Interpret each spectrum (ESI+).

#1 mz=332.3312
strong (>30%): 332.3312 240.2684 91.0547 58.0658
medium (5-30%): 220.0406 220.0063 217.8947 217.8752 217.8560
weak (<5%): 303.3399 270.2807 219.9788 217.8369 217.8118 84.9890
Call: Tentatively Benzyl-dimethyl-tetradecylammonium, CCCCCCCCCCCCCC[N+](C)(C)Cc1ccccc1 or a related isomer (C23H42N, [M]+). This spectrum alone may not be enough to confirm it. Estimated probability 0.65. It comes off at 4.4 min.
Peak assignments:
- 58.0658: C3H8N+
- 91.0547: C7H7+
- 240.2684: C16H34N+ loss of C7H8
- 332.3312: precursor
Structure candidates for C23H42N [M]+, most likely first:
- Benzyl-dimethyl-tetradecylammonium, CCCCCCCCCCCCCC[N+](C)(C)Cc1ccccc1 (65%)
- none of these (35%)

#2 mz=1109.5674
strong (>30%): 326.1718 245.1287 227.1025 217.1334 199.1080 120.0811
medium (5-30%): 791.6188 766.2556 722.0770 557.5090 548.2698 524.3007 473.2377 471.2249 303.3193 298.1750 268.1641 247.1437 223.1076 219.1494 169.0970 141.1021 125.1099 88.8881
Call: Tentatively CC(NC(=O)C(NC(=O)C(N)Cc1ccccc1)C(C)C)C(=O)N1CCCC1C(=O)NC(Cc1ccccc1)C(=O)N1CCCC1C(=O)NC(CCC(=O)O)C(=O)NC(C(=O)NC(Cc1ccccc1)C(=O)NCC(=O)O)C(C)C or a related isomer (C57H76N10O13, [M+H]+). Likely class: Polypeptides. Estimated probability 0.52. It comes off at 3.6 min.
Peak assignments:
- 120.0811: C8H10N+
- 141.1021: C7H13N2O+
- 169.0970: C8H13N2O2+
- 199.1080: C9H15N2O3+
- 217.1334: C13H17N2O+
- 219.1494: C13H19N2O+
- 223.1076: C11H15N2O3+
- 227.1025: C10H15N2O4+
- 245.1287: C14H17N2O2+
- 247.1437: C14H19N2O2+
- 268.1641: C9H18N9O+
- 298.1750: C10H20N9O2+
- 326.1718: C15H24N3O5+

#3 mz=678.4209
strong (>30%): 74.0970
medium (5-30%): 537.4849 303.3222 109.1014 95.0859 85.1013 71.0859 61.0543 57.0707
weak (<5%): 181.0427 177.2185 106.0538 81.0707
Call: Candidate ion formulas, none certain: C37H60NO10+ (score 0.46, explains 46%). Low-mass fragments fit 109.1014 C8H13+, 95.0859 C7H11+, 85.1013 C6H13+, 74.0970 C4H12N+, 71.0859 C5H11+. It comes off at 6.0 min.

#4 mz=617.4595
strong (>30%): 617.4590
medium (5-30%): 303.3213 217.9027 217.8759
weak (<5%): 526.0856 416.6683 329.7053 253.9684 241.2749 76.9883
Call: Ion formula C32H66NaO9+; adduct and structure open. This ion alone may not settle the call. It comes off at 6.3 min.

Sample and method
The study covers: Botrytis cinerea, Bacillus subtilis
Acquired on: Q Exactive HF
Run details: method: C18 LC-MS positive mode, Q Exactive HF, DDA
Project: Botrytis-Bacillus - Interaction
